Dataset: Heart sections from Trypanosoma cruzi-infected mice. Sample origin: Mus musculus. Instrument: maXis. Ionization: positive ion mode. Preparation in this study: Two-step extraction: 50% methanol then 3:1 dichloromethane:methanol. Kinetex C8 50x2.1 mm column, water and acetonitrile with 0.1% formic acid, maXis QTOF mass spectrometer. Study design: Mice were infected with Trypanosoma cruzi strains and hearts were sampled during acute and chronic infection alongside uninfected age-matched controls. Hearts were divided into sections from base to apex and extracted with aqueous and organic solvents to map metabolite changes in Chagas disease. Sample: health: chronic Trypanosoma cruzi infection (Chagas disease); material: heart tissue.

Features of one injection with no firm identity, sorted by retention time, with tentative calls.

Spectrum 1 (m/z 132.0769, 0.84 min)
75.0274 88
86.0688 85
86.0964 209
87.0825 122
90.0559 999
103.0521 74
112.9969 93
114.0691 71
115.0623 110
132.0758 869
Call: [M+H]+ of C4H9N3O2; best candidate, uncertain: Creatine, CN(CC(=O)O)C(=N)N. Likely class: Carboxylic acids and derivatives. A better scan would help confirm this. Confidence 0.62.
Peak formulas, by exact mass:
  90.0559: C3H8NO2+ (loss of CH2N2)
  132.0758: C4H10N3O2+ (precursor)
Candidates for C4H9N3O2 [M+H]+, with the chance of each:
  Creatine, CN(CC(=O)O)C(=N)N 0.62
  2-carbamimidamidopropanoic acid, CC(NC(=N)N)C(=O)O 0.04
  2-[[(E)-aminomethylideneamino]-methylamino]acetic acid, CN(CC(=O)O)N=CN 0.03
  none of these 0.31

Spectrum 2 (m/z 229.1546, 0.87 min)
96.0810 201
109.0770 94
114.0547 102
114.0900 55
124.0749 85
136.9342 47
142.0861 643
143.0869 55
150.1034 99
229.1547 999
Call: [M]+ of C11H21N2O3; best candidate, uncertain: Tmap, CC(C(=O)N1CCCC1C(=O)[O-])[N+](C)(C)C. Confidence 0.63.
Peak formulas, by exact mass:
  96.0810: C6H10N+
  114.0547: C5H8NO2+
  124.0749: C7H10NO+
  142.0861: C7H12NO2+ (loss of C4H9NO)
  150.1034: C10H14O+•
  229.1547: C11H21N2O3+ (precursor)
Candidates, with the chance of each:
  Tmap, CC(C(=O)N1CCCC1C(=O)[O-])[N+](C)(C)C as [M]+ 0.63
  C[N+](C)(C)CCC(=O)N1CCCC1C(=O)O as [M]+ (in silico) 0.03
  none of these 0.34

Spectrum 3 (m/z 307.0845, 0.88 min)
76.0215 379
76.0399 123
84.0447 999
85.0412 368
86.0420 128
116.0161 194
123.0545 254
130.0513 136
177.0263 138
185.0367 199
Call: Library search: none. No formula scored well. By mass alone: 84.0447 C4H6NO+, 76.0399 C2H6NO2+. Often a marker: 84.0447 (glutamate or glutamine fragment); isomers are possible.

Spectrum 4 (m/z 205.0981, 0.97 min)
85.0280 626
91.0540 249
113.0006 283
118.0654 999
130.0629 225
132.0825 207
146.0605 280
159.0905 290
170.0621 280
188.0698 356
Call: Likely formula C11H12N2O2 ([M+H]+, ion C11H13N2O2+). Confidence 0.75.
Peak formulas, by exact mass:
  85.0280: C4H5O2+
  91.0540: C7H7+
  118.0654: C8H8N+ (loss of C3H5NO2)
  146.0605: C9H8NO+ (loss of C2H5NO)
  188.0698: C11H10NO2+ (loss of NH3)
Candidates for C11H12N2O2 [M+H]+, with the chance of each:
  Tryptophan, NC(Cc1c[nH]c2ccccc12)C(=O)O 0.26
  none of these 0.74

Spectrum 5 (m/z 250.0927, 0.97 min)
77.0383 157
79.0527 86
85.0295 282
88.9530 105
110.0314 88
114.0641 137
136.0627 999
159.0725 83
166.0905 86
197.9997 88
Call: Likely formula C10H11N5O3 ([M+H]+, ion C10H12N5O3+). A better scan would help confirm this. Confidence 0.81.
Peak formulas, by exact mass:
  77.0383: C6H5+
  136.0627: C7H8N2O+•

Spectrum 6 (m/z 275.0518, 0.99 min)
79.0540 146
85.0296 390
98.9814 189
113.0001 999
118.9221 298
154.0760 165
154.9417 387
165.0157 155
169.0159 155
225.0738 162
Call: Ion formula probably C7H16O9P+.

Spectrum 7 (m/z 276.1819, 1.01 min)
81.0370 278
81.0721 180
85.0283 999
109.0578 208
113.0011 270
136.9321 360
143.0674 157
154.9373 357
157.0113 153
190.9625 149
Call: Ion formula probably C13H26NO5+. A better scan would help confirm this. Some main peaks are unassigned, so the spectrum may be mixed.

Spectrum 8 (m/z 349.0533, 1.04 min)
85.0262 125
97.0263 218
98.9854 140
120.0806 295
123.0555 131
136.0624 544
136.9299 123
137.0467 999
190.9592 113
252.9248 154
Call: Ion formula probably C10H14N4O8P+. Confidence 0.84.
Peak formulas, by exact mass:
  97.0263: C3H3N3O+•
  120.0806: C8H10N+
  123.0555: C6H7N2O+
Candidates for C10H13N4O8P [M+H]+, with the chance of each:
  Inosine-5'-monophosphate, O=c1nc[nH]c2c1ncn2C1OC(COP(=O)(O)O)C(O)C1O 0.26
  inosine 3'-monophosphate, O=P(O)(O)OC1C(CO)OC(n2cnc3c(O)ncnc32)C1O 0.14
  O=P(O)(O)OCC1OC(n2cnc3nc(O)ncc32)C(O)C1O 0.05
  Inosine 2'-phosphate, O=c1nc[nH]c2c1ncn2C1OC(CO)C(O)C1OP(=O)(O)O 0.04
  none of these 0.51
